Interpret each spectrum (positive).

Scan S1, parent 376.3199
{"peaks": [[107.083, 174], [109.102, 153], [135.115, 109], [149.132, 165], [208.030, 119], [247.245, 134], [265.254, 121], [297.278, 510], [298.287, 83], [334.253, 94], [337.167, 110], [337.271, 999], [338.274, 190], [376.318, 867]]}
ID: Best ion formula, uncertain: C24H42NO2+. A better scan would help confirm this. Eluted at 11.9 min.

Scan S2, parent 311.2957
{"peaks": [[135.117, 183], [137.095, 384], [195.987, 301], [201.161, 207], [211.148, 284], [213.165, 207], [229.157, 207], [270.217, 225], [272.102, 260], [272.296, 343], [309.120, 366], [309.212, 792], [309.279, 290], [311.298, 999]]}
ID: Best ion formula, uncertain: C20H39O2+. A better scan would help confirm this. Eluted at 12.0 min.

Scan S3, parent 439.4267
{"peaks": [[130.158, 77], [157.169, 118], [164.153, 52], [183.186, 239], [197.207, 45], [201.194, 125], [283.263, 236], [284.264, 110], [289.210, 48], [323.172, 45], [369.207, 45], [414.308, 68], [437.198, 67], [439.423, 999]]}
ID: By mass alone: 157.169 C9H21N2+, 130.158 C8H20N+. Tentative formulas, best first: C27H55N2O2+ (score 0.25, explains 44%). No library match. Eluted at 12.0 min.

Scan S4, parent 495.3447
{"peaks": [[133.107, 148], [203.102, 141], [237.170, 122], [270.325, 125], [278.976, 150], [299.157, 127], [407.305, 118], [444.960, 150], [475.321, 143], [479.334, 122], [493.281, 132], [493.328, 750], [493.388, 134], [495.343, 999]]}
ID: Tentative formulas, best first: C27H47N2O6+ (score 0.09, explains 53%). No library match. Eluted at 12.1 min.

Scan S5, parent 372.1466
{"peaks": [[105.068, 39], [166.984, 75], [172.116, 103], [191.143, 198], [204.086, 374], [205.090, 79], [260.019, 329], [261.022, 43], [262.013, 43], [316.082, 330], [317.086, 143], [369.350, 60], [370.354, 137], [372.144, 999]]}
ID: Precursor loses C4H8 to 316.082. Tentative formulas, best first: C20H22NO6+ (score 0.42, explains 74%); C21H26NOS2+ (score 0.33, explains 77%). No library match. Eluted at 12.1 min.

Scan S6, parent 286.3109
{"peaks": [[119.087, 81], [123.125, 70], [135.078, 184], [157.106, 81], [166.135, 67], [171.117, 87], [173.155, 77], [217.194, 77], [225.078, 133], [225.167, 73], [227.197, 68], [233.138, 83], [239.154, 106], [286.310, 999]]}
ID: Best ion formula, uncertain: C18H40NO+. A better scan would help confirm this. Eluted at 12.1 min.

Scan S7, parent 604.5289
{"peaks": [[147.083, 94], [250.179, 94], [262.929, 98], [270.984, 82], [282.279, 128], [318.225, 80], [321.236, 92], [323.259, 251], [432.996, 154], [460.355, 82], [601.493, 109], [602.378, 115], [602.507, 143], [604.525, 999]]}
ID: The ion is C36H71NNaO4+. This ion alone may not settle the call. Eluted at 12.1 min.

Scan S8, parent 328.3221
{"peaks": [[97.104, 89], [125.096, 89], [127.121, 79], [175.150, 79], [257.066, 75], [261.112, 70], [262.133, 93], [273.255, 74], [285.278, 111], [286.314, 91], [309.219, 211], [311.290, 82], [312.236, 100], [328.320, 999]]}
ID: Best ion formula, uncertain: C20H42NO2+. Eluted at 12.1 min.

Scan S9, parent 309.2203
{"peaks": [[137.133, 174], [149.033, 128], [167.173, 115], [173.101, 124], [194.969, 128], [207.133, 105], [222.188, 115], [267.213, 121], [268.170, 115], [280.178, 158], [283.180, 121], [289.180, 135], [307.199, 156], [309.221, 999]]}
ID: The ion is C20H30NaO+. This ion alone may not settle the call. Eluted at 12.2 min.

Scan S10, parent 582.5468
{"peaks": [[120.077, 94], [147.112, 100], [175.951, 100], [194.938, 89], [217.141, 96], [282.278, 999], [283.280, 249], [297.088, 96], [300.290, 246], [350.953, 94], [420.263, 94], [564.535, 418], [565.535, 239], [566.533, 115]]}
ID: Likely the lipid Cer 36:1;O3 (C36H71NO4, [M+H]+). Eluted at 12.2 min.
Annotated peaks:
m/z 217.141 C11H21O4+
m/z 282.278 C18H36NO+
m/z 300.290 C18H38NO2+
m/z 564.535 C36H70NO3+ (H2O lost)

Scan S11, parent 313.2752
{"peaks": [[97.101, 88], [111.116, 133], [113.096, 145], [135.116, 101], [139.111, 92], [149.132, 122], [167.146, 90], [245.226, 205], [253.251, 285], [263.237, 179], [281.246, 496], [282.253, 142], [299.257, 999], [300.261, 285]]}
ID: Likely formula C19H36O3 ([M+H]+, ion C19H37O3+). Likely class: Fatty Acyls. Eluted at 12.2 min.
Structure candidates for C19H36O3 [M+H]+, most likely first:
Methyl 10-oxooctadecanoate, CCCCCCCCC(=O)CCCCCCCCC(=O)OC: 0.44
something else: 0.56
Annotated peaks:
m/z 97.101 C7H13+
m/z 111.116 C8H15+
m/z 113.096 C7H13O+
m/z 135.116 C10H15+
m/z 139.111 C9H15O+
m/z 149.132 C11H17+
m/z 245.226 C18H29+ (CH8O3 lost)
m/z 253.251 C17H33O+ (C2H4O2 lost)
m/z 263.237 C18H31O+ (CH6O2 lost)
m/z 281.246 C18H33O2+ (CH4O lost)
m/z 299.257 C18H35O3+ (CH2 lost)

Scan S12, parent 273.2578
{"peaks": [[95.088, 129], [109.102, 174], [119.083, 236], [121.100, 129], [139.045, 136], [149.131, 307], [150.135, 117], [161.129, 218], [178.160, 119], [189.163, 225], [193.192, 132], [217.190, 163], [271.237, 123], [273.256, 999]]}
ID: The ion is C20H33+. Much of the strong signal is not assigned to this ion. Eluted at 12.3 min.

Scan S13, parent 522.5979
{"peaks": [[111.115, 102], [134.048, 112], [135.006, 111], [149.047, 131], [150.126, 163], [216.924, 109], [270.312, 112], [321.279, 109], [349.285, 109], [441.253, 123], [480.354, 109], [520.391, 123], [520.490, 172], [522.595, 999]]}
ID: Best ion formula, uncertain: C36H76N+. A better scan would help confirm this. Eluted at 12.3 min.

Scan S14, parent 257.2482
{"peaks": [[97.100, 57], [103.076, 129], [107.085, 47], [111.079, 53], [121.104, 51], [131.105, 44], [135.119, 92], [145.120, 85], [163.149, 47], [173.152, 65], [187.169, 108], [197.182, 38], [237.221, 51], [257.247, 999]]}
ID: The ion is C16H33O2+. Eluted at 12.4 min.

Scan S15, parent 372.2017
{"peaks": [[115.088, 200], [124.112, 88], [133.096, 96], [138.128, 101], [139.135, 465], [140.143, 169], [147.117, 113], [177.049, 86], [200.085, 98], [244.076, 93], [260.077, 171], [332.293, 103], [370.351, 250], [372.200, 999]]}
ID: By mass alone: 140.143 C9H18N+, 138.128 C9H16N+, 124.112 C8H14N+. No confident formula. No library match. Eluted at 12.4 min.

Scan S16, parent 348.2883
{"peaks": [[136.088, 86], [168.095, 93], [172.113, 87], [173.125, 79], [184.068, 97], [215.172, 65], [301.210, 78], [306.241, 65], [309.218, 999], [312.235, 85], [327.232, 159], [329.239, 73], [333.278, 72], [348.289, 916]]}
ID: Best ion formula, uncertain: C20H39NNaO2+. This ion alone may not settle the call. Much of the strong signal is not assigned to this ion. Eluted at 12.4 min.

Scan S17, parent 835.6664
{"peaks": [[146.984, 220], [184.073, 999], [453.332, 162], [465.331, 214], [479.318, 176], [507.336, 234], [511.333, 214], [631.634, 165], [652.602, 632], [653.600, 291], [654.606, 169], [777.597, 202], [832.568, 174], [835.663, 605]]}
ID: A weak lead: SM 44:5;O2, C49H91N2O6P, [M+H]+. A better scan would help confirm this. Eluted at 12.4 min.
Annotated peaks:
m/z 146.984 C4H4O4P+
m/z 184.073 C5H15NO4P+
m/z 479.318 C23H48N2O6P+
m/z 511.333 C27H48N2O5P+
m/z 652.602 C44H78NO2+
m/z 777.597 C45H82N2O6P+ (C4H10 lost)
m/z 835.663 precursor

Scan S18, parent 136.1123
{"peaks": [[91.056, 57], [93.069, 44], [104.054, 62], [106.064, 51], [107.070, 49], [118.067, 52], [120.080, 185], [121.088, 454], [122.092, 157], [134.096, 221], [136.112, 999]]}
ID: The ion is C9H14N+. A better scan would help confirm this. Eluted at 12.4 min.
Annotated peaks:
m/z 91.056 C7H7+ (C2H7N lost)
m/z 93.069 C7H9+ (C2H5N lost)
m/z 106.064 C7H8N+ (C2H6 lost)
m/z 120.080 C8H10N+ (CH4 lost)
m/z 136.112 precursor

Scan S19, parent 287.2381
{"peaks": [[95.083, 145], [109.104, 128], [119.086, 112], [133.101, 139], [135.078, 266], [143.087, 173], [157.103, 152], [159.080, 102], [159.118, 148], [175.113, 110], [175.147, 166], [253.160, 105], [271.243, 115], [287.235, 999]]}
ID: Best ion formula, uncertain: C20H31O+. Eluted at 12.4 min.

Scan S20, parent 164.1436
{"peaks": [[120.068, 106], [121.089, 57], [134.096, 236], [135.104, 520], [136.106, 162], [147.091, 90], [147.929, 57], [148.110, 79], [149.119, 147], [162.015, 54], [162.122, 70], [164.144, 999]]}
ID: Likely formula C11H17N ([M+H]+, ion C11H18N+). A better scan would help confirm this. Eluted at 12.4 min.
Annotated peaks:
m/z 134.096 C9H12N+ (C2H6 lost)
m/z 164.144 precursor

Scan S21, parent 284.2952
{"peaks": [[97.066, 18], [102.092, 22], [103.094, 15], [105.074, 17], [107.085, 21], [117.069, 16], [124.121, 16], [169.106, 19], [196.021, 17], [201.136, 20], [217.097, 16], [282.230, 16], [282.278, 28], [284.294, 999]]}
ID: Best ion formula, uncertain: C18H38NO+. Eluted at 12.4 min.

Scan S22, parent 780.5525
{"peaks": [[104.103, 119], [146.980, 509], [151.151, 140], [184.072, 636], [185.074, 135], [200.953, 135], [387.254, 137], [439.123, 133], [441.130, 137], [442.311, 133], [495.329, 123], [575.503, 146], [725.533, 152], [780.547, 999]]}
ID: The ion is C42H80NNaO8P+. This ion alone may not settle the call. Eluted at 12.5 min.

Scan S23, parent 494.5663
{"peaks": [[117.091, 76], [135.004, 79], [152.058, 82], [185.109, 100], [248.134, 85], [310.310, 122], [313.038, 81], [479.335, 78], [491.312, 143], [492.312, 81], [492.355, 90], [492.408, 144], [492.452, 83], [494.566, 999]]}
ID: Best ion formula, uncertain: C34H72N+. A better scan would help confirm this. Eluted at 12.5 min.

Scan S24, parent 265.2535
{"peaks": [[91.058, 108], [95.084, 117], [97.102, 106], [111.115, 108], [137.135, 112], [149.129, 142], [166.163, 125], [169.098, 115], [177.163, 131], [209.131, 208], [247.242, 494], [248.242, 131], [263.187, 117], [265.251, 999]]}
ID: Best ion formula, uncertain: C18H33O+. Eluted at 12.5 min.

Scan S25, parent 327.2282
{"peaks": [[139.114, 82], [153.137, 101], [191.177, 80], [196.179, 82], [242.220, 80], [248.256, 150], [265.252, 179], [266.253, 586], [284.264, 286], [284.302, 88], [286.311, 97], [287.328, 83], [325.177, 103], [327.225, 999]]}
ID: No confident formula. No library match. Eluted at 12.5 min.

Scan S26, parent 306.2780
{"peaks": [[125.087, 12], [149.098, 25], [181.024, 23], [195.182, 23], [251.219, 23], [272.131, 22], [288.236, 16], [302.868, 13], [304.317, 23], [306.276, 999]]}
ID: Best ion formula, uncertain: C18H37NNaO+. This ion alone may not settle the call. Eluted at 12.6 min.

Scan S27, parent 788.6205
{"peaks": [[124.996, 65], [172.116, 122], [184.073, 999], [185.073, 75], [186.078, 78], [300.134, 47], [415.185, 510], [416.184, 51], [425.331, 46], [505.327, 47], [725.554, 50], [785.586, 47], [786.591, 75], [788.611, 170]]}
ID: Likely formula C44H86NO8P ([M+H]+, ion C44H87NO8P+). Eluted at 12.6 min.
Annotated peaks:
m/z 184.073 C5H15NO4P+
m/z 505.327 C26H50O7P+
m/z 725.554 C42H78O7P+ (C2H9NO lost)
m/z 788.611 precursor

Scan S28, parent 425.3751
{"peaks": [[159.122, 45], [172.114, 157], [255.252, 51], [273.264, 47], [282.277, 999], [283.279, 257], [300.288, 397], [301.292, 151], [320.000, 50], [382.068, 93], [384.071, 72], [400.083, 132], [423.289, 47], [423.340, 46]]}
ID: Likely formula C25H48N2O3 ([M+H]+, ion C25H49N2O3+). Eluted at 12.7 min.
Annotated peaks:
m/z 282.277 C18H36NO+
m/z 300.288 C18H38NO2+

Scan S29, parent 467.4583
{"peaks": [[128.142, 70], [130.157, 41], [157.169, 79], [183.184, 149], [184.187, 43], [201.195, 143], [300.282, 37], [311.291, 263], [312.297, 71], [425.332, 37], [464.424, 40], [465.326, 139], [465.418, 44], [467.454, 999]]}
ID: By mass alone: 157.169 C9H21N2+, 130.157 C8H20N+, 128.142 C8H18N+. Tentative formulas, best first: C29H59N2O2+ (score 0.31, explains 45%). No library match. Eluted at 12.7 min.

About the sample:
Source given for the study: mixed oral bacterial isolates
MS platform: maXis
Material: biofilm extract
Title: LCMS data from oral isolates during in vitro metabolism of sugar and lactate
